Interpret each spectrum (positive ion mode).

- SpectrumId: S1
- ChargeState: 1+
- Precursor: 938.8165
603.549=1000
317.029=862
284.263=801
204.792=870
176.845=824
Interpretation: Tentative composition C60H108NO6+. Elutes at 1228 s. Energy setting: 30.

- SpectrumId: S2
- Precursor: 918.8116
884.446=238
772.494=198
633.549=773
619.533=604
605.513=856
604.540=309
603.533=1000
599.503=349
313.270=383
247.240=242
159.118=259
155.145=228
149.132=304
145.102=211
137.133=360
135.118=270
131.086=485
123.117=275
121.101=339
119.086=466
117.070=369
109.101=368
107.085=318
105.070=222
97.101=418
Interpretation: Tentative composition C57H108NO7+. The spectrum may be mixed. Elutes at 1226 s. Energy setting: 30.

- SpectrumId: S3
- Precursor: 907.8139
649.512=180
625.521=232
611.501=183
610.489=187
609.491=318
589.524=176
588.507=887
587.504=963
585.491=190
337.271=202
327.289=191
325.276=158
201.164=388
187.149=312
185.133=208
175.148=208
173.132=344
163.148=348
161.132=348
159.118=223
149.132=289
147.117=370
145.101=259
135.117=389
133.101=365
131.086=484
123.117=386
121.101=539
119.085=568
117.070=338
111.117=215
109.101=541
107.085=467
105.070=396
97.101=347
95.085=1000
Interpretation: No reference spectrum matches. No confident formula. Low-mass fragments fit 119.085 C9H11+, 109.101 C8H13+, 95.085 C7H11+. The spectrum may be mixed. Elutes at 1227 s. Energy setting: 30.

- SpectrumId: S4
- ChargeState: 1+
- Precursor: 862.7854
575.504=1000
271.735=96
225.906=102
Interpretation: Likely formula C54H100O6 ([M+NH4]+, ion C54H104NO6+). Likely class: Glycerolipids. Elutes at 1230 s. Energy setting: 30.

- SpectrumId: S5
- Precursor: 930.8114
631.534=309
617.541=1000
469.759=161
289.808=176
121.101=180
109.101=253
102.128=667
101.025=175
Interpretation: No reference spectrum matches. No confident formula. Low-mass fragments fit 121.101 C9H13+, 109.101 C8H13+, 102.128 C6H16N+. Elutes at 1226 s. Energy setting: 30.

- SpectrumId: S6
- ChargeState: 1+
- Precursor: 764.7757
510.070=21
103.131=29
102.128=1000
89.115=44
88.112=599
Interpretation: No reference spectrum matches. No confident formula. Low-mass fragments fit 102.128 C6H16N+, 88.112 C5H14N+. The spectrum may be mixed. Elutes at 1228 s. Energy setting: 30.

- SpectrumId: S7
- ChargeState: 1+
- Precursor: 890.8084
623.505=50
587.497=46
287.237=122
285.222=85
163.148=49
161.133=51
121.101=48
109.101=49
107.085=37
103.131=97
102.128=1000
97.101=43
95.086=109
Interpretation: Tentative composition C56H106NO6+. What was isolated is the M+2 isotope of that ion. Elutes at 1230 s. Energy setting: 30.

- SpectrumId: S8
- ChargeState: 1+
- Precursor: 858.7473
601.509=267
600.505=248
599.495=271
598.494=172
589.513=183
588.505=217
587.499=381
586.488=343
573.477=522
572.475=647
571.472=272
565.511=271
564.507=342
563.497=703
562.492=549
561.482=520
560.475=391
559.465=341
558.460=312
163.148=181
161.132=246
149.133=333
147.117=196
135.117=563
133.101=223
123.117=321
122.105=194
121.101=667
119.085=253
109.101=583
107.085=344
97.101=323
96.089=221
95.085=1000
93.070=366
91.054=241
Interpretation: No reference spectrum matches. No confident formula. Low-mass fragments fit 121.101 C9H13+, 109.101 C8H13+, 95.085 C7H11+. Elutes at 1225 s. Energy setting: 30.

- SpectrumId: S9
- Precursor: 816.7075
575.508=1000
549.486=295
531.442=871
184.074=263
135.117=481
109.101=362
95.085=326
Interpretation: Peaks explained: 549.486 C35H65O4+, 135.117 C10H15+, 109.101 C8H13+, 95.085 C7H11+. Composition C51H94NO6+; not identified further. Elutes at 1225 s. Energy setting: 30.

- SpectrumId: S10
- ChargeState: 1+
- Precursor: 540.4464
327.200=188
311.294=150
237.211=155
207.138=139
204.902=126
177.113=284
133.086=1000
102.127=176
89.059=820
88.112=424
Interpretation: Fragment formulas: 327.200 C14H31O8+, 207.138 C13H19O2+. Tentative composition C28H62NO8+. Likely class: Organooxygen compounds. Elutes at 1228 s. Energy setting: 30.

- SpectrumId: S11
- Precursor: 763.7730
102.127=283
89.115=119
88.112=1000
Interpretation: A weak lead: Cer 50:0;O3, C50H101NO4, [M+H-H2O]+. What was isolated is the M+1 isotope of that ion. Elutes at 1227 s. Energy setting: 30.

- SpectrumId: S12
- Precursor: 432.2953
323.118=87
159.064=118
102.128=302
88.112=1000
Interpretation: Tentative composition C22H42NO7+. Elutes at 1229 s. Energy setting: 30.
Ranked candidates for C22H38O7 [M+NH4]+: Ascorbyl palmitate, CCCCCCCCCCCCCCCC(=O)OCC(O)C1OC(=O)C(O)=C1O: 14% | none of these: 86%

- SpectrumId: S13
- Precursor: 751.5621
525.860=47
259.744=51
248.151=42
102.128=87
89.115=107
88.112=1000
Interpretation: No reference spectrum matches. No confident formula. Low-mass fragments fit 102.128 C6H16N+, 88.112 C5H14N+. The spectrum may be mixed. Elutes at 1224 s. Energy setting: 30.

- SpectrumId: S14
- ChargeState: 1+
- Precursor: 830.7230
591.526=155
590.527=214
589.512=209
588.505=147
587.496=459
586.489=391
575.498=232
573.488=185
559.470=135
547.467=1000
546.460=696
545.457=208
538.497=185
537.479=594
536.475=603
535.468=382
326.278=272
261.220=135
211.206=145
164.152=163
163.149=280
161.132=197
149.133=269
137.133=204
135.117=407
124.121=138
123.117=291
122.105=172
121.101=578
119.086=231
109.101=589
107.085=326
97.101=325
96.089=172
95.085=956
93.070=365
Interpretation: Composition C52H96NO6+; not identified further. Likely class: Glycerolipids. Elutes at 1227 s. Energy setting: 30.

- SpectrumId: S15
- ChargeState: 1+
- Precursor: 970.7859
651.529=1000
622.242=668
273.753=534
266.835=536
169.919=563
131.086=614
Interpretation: Tentative composition C63H104NO6+. Some main peaks are unassigned, so the spectrum may be mixed. Elutes at 1228 s. Energy setting: 30.

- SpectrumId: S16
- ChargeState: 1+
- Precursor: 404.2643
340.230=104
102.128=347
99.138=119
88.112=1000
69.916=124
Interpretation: Tentative composition C20H38NO7+. A better scan would help confirm this. Elutes at 1224 s. Energy setting: 30.

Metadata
MS platform: Thermo Orbitrap ID-X Tribrid
Sample: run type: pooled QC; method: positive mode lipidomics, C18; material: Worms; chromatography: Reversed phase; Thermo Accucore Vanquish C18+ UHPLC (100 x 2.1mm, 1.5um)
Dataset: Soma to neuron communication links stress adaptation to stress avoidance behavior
